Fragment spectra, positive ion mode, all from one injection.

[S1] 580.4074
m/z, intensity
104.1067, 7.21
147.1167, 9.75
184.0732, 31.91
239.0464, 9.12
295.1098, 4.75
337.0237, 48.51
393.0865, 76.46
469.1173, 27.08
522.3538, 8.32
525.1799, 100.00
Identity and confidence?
Best ion formula, uncertain: C28H59N3O7P+. A better scan would help confirm this. Some main peaks are unassigned, so the spectrum may be mixed. Retention time: 7.8 min.

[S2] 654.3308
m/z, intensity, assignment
337.0258, 4.00, 
369.1819, 10.71, C19H30O5P+
393.0838, 7.77, 
525.1808, 23.00, C25H35O8P2+
542.2162, 3.80, 
547.4869, 3.05, 
581.2435, 100.00, C29H43O8P2+ (C4H11N lost)
598.2728, 16.61, 
637.3052, 36.67, C33H51O8P2+ (NH3 lost)
654.3309, 17.97, C33H54NO8P2+ precursor
What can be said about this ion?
Best ion formula, uncertain: C33H54NO8P2+. Confidence 0.58. Retention time: 7.8 min.
Chance of each structure for C33H50O8P2 [M+NH4]+: CC(C)(C)c1ccc(OP2(=O)OCC3(CO2)COP(=O)(Oc2ccc(C(C)(C)C)cc2C(C)(C)C)OC3)c(C(C)(C)C)c1: 33%; something else: 67%

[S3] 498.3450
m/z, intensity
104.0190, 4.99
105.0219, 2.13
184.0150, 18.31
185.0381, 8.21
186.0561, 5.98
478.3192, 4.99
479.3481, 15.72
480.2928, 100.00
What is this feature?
Best ion formula, uncertain: C24H51NO7P+. The selected precursor is its M+2 isotope peak. Retention time: 7.7 min.

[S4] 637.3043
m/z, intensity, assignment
337.0240, 6.51, C11H15O8P2+
393.0867, 15.37, C15H23O8P2+
469.1176, 3.81, 
525.1806, 34.72, C25H35O8P2+
581.2432, 100.00, C29H43O8P2+ (C4H8 lost)
637.3063, 14.84, C33H51O8P2+ precursor
What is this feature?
Best ion formula, uncertain: C33H51O8P2+. This ion alone may not settle the call. Confidence 0.67. Retention time: 7.8 min.

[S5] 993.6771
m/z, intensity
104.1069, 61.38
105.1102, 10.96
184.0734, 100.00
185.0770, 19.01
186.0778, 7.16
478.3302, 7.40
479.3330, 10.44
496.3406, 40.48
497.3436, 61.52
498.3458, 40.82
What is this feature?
Best ion formula, uncertain: C48H101N2O14P2+. The selected precursor is its M+2 isotope peak. Confidence 0.79. Retention time: 7.6 min.

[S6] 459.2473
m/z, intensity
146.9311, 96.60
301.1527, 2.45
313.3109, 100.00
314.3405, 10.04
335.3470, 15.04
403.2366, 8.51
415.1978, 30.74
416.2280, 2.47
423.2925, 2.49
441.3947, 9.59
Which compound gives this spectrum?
Best ion formula, uncertain: C21H41NaO7P+. A better scan would help confirm this. Retention time: 7.6 min.

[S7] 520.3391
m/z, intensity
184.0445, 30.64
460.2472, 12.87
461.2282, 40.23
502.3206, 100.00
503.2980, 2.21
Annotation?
Best ion formula, uncertain: C26H51NO7P+. Some main peaks are unassigned, so the spectrum may be mixed. Retention time: 7.3 min.

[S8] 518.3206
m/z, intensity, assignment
104.1069, 42.24, C5H14NO+
146.9819, 6.87, C2H5NaO4P+
313.2742, 4.46, C19H37O3+
459.2487, 100.00, C21H41NaO7P+ (C3H9N lost)
518.3227, 10.15, C24H50NNaO7P+ precursor
Best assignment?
Probably LPC 16:0, C24H50NO7P, as [M+Na]+. Confidence 0.73. Retention time: 7.5 min.

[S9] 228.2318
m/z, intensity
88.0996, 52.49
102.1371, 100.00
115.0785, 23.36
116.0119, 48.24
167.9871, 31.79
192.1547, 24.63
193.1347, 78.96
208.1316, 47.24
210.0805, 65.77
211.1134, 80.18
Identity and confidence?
Best ion formula, uncertain: C14H30NO+. A better scan would help confirm this. Some main peaks are unassigned, so the spectrum may be mixed. Retention time: 7.6 min.

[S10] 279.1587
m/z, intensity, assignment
95.0854, 8.20, C7H11+
109.1008, 2.85, 
123.1174, 3.79, 
137.1324, 2.77, 
149.0234, 100.00, C8H5O3+
195.1380, 2.64, 
What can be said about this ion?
Tentatively Dibutyl phthalate, CCCCOC(=O)c1ccccc1C(=O)OCCCC or a related isomer (C16H22O4, [M+H]+). Class: Benzene and substituted derivatives. Confidence 0.52. Retention time: 7.4 min.
Chance of each structure for C16H22O4 [M+H]+: Dibutyl phthalate, CCCCOC(=O)c1ccccc1C(=O)OCCCC: 52%; Diisobutyl phthalate, CC(C)COC(=O)c1ccccc1C(=O)OCC(C)C: 7%; MEHP, CCCCC(CC)COC(=O)c1ccccc1C(=O)O: 5%; something else: 36%

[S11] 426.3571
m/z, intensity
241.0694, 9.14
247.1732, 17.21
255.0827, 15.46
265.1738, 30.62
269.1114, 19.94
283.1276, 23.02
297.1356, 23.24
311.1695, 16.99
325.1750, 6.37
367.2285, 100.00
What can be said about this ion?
The ion is C25H48NO4+. A better scan would help confirm this. Some main peaks are unassigned, so the spectrum may be mixed. Retention time: 7.5 min.

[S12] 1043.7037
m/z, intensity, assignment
104.1069, 54.98, C5H14NO+
124.9998, 3.19, 
184.0734, 98.78, C5H15NO4P+
258.1104, 3.26, 
339.2896, 2.89, 
504.3456, 19.60, 
522.3560, 100.00, 
What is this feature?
The ion is C52H105N2O14P2+. Confidence 0.99. Retention time: 7.8 min.

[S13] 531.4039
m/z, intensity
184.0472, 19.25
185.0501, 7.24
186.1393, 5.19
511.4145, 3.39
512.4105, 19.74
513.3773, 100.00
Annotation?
Best ion formula, uncertain: C33H55O5+. A better scan would help confirm this. Some main peaks are unassigned, so the spectrum may be mixed. Retention time: 7.8 min.

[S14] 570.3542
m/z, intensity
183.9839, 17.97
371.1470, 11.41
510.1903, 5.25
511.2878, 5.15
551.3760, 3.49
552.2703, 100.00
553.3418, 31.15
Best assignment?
The ion is C30H53NO7P+. A better scan would help confirm this. Some main peaks are unassigned, so the spectrum may be mixed. Retention time: 7.4 min.

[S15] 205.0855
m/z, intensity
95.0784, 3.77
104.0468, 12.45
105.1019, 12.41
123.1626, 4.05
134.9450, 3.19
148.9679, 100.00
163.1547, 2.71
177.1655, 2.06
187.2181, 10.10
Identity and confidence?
Best ion formula, uncertain: C12H13O3+. A better scan would help confirm this. Some main peaks are unassigned, so the spectrum may be mixed. Retention time: 7.3 min.

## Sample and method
Sample origin: Homo sapiens
Instrument: LTQ Velos ETD
Study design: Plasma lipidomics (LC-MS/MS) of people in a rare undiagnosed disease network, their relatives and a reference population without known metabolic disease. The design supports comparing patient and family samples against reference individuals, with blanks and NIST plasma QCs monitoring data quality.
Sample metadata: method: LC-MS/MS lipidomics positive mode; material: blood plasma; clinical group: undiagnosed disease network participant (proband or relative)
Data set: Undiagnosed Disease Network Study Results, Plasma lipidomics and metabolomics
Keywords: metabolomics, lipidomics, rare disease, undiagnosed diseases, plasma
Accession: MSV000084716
